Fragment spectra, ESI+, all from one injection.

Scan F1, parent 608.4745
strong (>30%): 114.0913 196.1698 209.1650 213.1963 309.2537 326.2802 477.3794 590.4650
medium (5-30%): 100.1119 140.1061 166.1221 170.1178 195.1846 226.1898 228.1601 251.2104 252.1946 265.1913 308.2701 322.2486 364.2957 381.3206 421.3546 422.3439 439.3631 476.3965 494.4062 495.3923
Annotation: Ion C33H62N5O5+, likely [M+H]+ of C33H61N5O5; structure open. This scan alone may not settle the call. Elutes at 9.8 min.
Peak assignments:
- 590.4650: C33H60N5O4+ (loss of H2O)
- 494.4062: C27H52N5O3+ (loss of C6H10O2)
- 477.3794: C27H49N4O3+ (loss of C6H13NO2)
- 476.3965: C27H50N5O2+ (loss of C6H12O3)
- 439.3631: C24H47N4O3+ (loss of C9H15NO2)
- 364.2957: C21H38N3O2+
- 326.2802: C18H36N3O2+
- 322.2486: C18H32N3O2+
- 309.2537: C18H33N2O2+
- 308.2701: C18H34N3O+
- 265.1913: C15H25N2O2+
- 252.1946: C15H26NO2+
- 228.1601: C12H22NO3+
- 213.1963: C12H25N2O+
- 209.1650: C12H21N2O+
- 196.1698: C12H22NO+
- 195.1846: C12H23N2+
- 170.1178: C9H16NO2+
- 166.1221: C10H16NO+
- 140.1061: C8H14NO+
- 114.0913: C6H12NO+
- 100.1119: C6H14N+

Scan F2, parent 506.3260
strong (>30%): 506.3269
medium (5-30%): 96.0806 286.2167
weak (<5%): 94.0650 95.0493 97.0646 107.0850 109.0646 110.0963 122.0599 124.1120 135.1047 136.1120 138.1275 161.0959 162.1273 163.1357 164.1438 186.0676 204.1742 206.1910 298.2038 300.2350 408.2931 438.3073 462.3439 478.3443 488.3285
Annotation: By mass alone: 162.1273 C11H16N+, 138.1275 C9H16N+, 136.1120 C9H14N+, 124.1120 C8H14N+, 122.0599 C7H8NO+, 110.0963 C7H12N+, 109.0646 C7H9O+, 107.0850 C8H11+, 97.0646 C6H9O+, 96.0806 C6H10N+, 95.0493 C6H7O+, 94.0650 C6H8N+. Elutes at 10.7 min.

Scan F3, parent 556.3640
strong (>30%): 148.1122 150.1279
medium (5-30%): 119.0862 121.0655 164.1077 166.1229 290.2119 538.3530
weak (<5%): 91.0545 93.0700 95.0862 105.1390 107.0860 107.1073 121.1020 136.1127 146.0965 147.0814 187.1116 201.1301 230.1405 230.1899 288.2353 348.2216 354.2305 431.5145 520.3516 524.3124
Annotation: Neutral losses: H2O to 538.3530. By mass alone: 166.1229 C10H16NO+, 150.1279 C10H16N+, 148.1122 C10H14N+. Elutes at 9.6 min.

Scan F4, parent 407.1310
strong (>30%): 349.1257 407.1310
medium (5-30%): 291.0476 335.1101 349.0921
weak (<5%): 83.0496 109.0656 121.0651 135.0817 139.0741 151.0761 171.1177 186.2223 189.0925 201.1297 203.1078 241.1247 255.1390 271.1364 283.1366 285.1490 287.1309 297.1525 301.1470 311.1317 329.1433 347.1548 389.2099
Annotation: Ion formula probably C18H24NaO9+. This scan alone may not settle the call. Elutes at 10.3 min.
Peak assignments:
- 407.1310: C18H24NaO9+ precursor
- 349.1257: C16H22NaO7+ (loss of C2H2O2)
- 335.1101: C15H20NaO7+ (loss of C3H4O2)
- 291.0476: C12H12NaO7+ (loss of C6H12O2)
- 151.0761: C9H11O2+
- 121.0651: C8H9O+
- 109.0656: C7H9O+
- 83.0496: C5H7O+

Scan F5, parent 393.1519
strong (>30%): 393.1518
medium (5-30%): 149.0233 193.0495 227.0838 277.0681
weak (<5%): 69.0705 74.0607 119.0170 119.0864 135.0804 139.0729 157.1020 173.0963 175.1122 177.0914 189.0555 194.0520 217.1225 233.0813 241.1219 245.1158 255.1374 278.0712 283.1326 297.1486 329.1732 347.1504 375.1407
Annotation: Ion formula probably C18H26NaO8+. Elutes at 10.1 min.
Peak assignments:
- 393.1518: C18H26NaO8+ precursor
- 277.0681: C12H14NaO6+ (loss of C6H12O2)
- 241.1219: C16H17O2+ (loss of C2H9NaO6)
- 233.0813: C13H13O4+ (loss of C5H13NaO4)
- 193.0495: C10H9O4+
- 173.0963: C12H13O+
- 157.1020: C12H13+
- 149.0233: C8H5O3+
- 139.0729: C6H12NaO2+
- 135.0804: C9H11O+
- 69.0705: C5H9+

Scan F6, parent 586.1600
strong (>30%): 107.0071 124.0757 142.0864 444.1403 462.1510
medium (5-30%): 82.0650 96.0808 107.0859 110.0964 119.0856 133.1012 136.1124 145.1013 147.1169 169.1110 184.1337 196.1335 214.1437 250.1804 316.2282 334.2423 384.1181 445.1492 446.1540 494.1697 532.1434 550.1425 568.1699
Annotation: By mass alone: 147.1169 C11H15+, 145.1013 C11H13+, 142.0864 C7H12NO2+, 136.1124 C9H14N+, 133.1012 C10H13+, 124.0757 C7H10NO+, 119.0856 C9H11+, 110.0964 C7H12N+, 107.0859 C8H11+, 96.0808 C6H10N+, 82.0650 C5H8N+. Elutes at 10.5 min.

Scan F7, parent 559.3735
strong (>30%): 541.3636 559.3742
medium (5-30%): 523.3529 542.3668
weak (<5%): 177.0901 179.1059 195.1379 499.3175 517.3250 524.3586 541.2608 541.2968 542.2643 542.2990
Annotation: Ion formula probably C32H51N2O6+. Elutes at 11.3 min.
Peak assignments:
- 559.3742: C32H51N2O6+ precursor
- 541.3636: C32H49N2O5+ (loss of H2O)
- 523.3529: C32H47N2O4+ (loss of 2 H2O)
Ranked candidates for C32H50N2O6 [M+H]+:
- CC1CC(C)CC(C)C(O)C(C#N)=CC=CCC(C2CCCC2C(=O)N2CCOCC2)OC(=O)CC(O)C(C)C1 (0.12)
- CC1(C)CC(C(CC(=O)O)NC(=O)CON=C2C=C3CCC4C(CCC5(C)C4CCC5(C)O)C3(C)CC2)CCO1 (0.04)
- other (0.84)

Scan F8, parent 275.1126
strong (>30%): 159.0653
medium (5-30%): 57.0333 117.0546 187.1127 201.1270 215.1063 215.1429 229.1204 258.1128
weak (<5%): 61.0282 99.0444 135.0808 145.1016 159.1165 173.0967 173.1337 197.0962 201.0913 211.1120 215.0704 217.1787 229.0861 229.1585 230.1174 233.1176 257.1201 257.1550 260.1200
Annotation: Ion formula probably C12H19O7+. Elutes at 9.8 min.
Peak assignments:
- 159.0653: C7H11O4+ (loss of C5H8O3)
- 117.0546: C5H9O3+ (loss of C7H10O4)
- 57.0333: C3H5O+
Ranked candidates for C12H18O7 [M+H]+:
- 2,3-diacetyloxypropyl 4-oxopentanoate, CC(=O)CCC(=O)OCC(COC(C)=O)OC(C)=O (0.09)
- CC(=O)CCC(=O)OC(COC(C)=O)COC(C)=O (in silico) (0.08)
- other (0.83)

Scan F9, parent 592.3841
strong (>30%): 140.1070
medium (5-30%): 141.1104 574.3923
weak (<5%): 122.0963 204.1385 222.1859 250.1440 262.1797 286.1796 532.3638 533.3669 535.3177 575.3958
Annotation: Ion formula probably C33H54NO8+. This scan alone may not settle the call. Elutes at 9.9 min.
Peak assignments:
- 140.1070: C8H14NO+

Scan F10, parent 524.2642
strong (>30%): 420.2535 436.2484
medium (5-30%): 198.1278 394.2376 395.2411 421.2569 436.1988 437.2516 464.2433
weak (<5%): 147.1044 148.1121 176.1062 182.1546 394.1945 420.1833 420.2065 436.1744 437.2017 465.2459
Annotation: Ion formula probably C30H38NO7+. Elutes at 11.1 min.
Peak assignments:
- 464.2433: C28H34NO5+ (loss of C2H4O2)
- 436.2484: C27H34NO4+ (loss of C3H4O3)
- 436.1744: C25H26NO6+ (loss of C5H12O)
- 420.2535: C27H34NO3+ (loss of C3H4O4)
- 394.2376: C25H32NO3+ (loss of C5H6O4)
- 198.1278: C14H16N+

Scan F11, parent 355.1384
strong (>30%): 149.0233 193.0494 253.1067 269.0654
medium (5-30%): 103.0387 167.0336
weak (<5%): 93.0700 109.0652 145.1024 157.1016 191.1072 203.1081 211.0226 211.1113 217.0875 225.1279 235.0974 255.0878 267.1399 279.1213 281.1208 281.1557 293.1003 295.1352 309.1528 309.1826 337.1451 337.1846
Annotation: Ion C17H23O8+, likely [M+H]+ of C17H22O8; structure open. Class: Benzene and substituted derivatives. Elutes at 11.0 min.
Peak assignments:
- 269.0654: C12H13O7+ (loss of C5H10O)
- 253.1067: C13H17O5+ (loss of C4H6O3)
- 193.0494: C10H9O4+ (loss of C7H14O4)
- 167.0336: C8H7O4+ (loss of C9H16O4)
- 149.0233: C8H5O3+
- 103.0387: C4H7O3+

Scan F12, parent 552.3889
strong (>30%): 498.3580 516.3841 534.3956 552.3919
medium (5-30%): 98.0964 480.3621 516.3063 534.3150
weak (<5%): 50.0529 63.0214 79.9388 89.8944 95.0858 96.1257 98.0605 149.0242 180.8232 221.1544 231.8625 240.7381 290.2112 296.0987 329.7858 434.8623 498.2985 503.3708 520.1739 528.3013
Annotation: Ion formula C31H54NO7+; adduct and structure open. This scan alone may not settle the call. Some main peaks are unassigned, so the spectrum may be mixed. Elutes at 11.3 min.

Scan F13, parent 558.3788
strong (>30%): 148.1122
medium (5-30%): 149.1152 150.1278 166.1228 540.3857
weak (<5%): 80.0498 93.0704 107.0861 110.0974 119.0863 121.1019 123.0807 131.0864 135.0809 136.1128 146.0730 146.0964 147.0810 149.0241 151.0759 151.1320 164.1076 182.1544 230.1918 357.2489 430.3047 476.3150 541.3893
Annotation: By mass alone: 166.1228 C10H16NO+, 150.1278 C10H16N+, 148.1122 C10H14N+. Elutes at 10.3 min.

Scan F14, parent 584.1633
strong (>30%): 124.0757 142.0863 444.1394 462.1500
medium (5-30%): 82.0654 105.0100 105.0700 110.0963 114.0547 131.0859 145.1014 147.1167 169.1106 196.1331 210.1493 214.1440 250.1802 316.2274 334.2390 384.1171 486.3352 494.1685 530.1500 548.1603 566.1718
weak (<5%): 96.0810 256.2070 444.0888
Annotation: By mass alone: 147.1167 C11H15+, 145.1014 C11H13+, 142.0863 C7H12NO2+, 131.0859 C10H11+, 124.0757 C7H10NO+, 114.0547 C5H8NO2+, 110.0963 C7H12N+, 105.0700 C8H9+, 82.0654 C5H8N+. Elutes at 10.4 min.

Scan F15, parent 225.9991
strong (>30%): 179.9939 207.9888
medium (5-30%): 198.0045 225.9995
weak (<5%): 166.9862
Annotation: [M+H]+ of C9H7NO2S2, probably 2-(1,3-benzothiazol-2-ylsulfanyl)acetic acid, O=C(O)CSc1nc2ccccc2s1. Class: Benzothiazoles. Elutes at 10.7 min.
Peak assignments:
- 225.9995: C9H8NO2S2+ precursor
- 207.9888: C9H6NOS2+ (loss of H2O)
- 198.0045: C8H8NOS2+ (loss of CO)
- 179.9939: C8H6NS2+ (loss of CH2O2)
Ranked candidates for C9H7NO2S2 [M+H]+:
- 2-(1,3-benzothiazol-2-ylsulfanyl)acetic acid, O=C(O)CSc1nc2ccccc2s1 (0.79)
- other (0.21)

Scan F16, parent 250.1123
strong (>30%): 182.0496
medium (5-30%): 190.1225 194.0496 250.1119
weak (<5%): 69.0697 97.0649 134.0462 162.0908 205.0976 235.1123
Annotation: [M+H]+ of C11H15N5S, probably N-(3-methylbut-2-enyl)-2-methylsulfanyl-7H-purin-6-amine, CSc1nc(NCC=C(C)C)c2[nH]cnc2n1. Class: Imidazopyrimidines. Elutes at 10.9 min.
Peak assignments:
- 250.1119: C11H16N5S+ precursor
- 194.0496: C7H8N5S+ (*CNc1nc(SC)nc2nc[nH]c12)
- 182.0496: C6H8N5S+ (*Nc1nc(SC)nc2nc[nH]c12)
- 69.0697: C5H9+ (*CC=C(C)C)
Ranked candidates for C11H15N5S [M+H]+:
- N-(3-methylbut-2-enyl)-2-methylsulfanyl-7H-purin-6-amine, CSc1nc(NCC=C(C)C)c2[nH]cnc2n1 (0.75)
- other (0.25)

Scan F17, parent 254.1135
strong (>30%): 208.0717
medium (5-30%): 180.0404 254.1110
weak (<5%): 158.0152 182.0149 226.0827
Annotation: Ion C11H16N3O4+, likely [M+H]+ of C11H15N3O4; structure open. Elutes at 11.1 min.
Peak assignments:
- 254.1110: C11H16N3O4+ precursor
- 208.0717: C9H10N3O3+ (loss of C2H6O)
- 180.0404: C7H6N3O3+ (loss of C4H10O)
Ranked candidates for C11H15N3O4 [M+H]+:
- diethyl 2-[(1H-pyrazol-5-ylamino)methylidene]propanedioate, CCOC(=O)C(=CNc1ccn[nH]1)C(=O)OCC (0.06)
- diethyl 2,6-diaminopyridine-3,5-dicarboxylate, CCOC(=O)c1cc(C(=O)OCC)c(N)nc1N (0.05)
- other (0.89)

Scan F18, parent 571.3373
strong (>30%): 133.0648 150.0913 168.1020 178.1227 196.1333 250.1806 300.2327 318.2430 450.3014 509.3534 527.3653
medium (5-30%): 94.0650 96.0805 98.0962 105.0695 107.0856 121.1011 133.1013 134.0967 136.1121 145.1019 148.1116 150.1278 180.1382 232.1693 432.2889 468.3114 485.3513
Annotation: Ion C32H47N2O7+, likely [M+H]+ of C32H46N2O7; structure open. This scan alone may not settle the call. Elutes at 9.9 min.
Peak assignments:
- 468.3114: C29H42NO4+ (loss of C3H5NO3)
- 432.2889: C29H38NO2+ (loss of C3H9NO5)
- 318.2430: C20H32NO2+
- 300.2327: C20H30NO+
- 250.1806: C15H24NO2+
- 232.1693: C15H22NO+
- 196.1333: C11H18NO2+
- 180.1382: C11H18NO+
- 178.1227: C11H16NO+
- 168.1020: C9H14NO2+
- 150.1278: C10H16N+
- 150.0913: C9H12NO+
- 148.1116: C10H14N+
- 145.1019: C11H13+
- 136.1121: C9H14N+
- 134.0967: C9H12N+
- 133.1013: C10H13+
- 133.0648: C9H9O+
- 121.1011: C9H13+
- 107.0856: C8H11+
- 105.0695: C8H9+
- 98.0962: C6H12N+
- 96.0805: C6H10N+
- 94.0650: C6H8N+

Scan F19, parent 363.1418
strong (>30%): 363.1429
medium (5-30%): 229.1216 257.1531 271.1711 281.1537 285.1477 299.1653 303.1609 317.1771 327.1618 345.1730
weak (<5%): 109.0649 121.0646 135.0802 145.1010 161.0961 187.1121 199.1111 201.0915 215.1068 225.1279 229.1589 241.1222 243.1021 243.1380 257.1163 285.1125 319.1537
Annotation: Ion C17H24NaO7+, likely [M+Na]+ of C17H24O7; structure open. Class: Benzene and substituted derivatives. Another ion of the same compound would help confirm this. Elutes at 10.8 min.
Peak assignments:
- 363.1429: C17H24NaO7+ precursor
- 285.1125: C17H17O4+ (loss of H7NaO3)
- 257.1163: C16H17O3+ (loss of CH7NaO4)
- 243.1380: C16H19O2+ (loss of CH5NaO5)
- 243.1021: C15H15O3+ (loss of C2H9NaO4)
- 241.1222: C16H17O2+ (loss of CH7NaO5)
- 229.1216: C15H17O2+ (loss of C2H7NaO5)
- 225.1279: C16H17O+ (loss of CH7NaO6)
- 215.1068: C14H15O2+ (loss of C3H9NaO5)
- 201.0915: C13H13O2+ (loss of C4H11NaO5)
- 199.1111: C14H15O+ (loss of C3H9NaO6)
- 187.1121: C13H15O+ (loss of C4H9NaO6)
- 161.0961: C11H13O+
- 145.1010: C11H13+
- 135.0802: C9H11O+
- 121.0646: C8H9O+
- 109.0649: C7H9O+

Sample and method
Source given for the study: environmental samples
Mass spectrometer: Q Exactive
Preparation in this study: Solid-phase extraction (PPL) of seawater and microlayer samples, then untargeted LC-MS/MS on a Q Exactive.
Run details: extract: solid-phase extraction (PPL); setting: seaspray mesocosm; material: total organic matter
Project: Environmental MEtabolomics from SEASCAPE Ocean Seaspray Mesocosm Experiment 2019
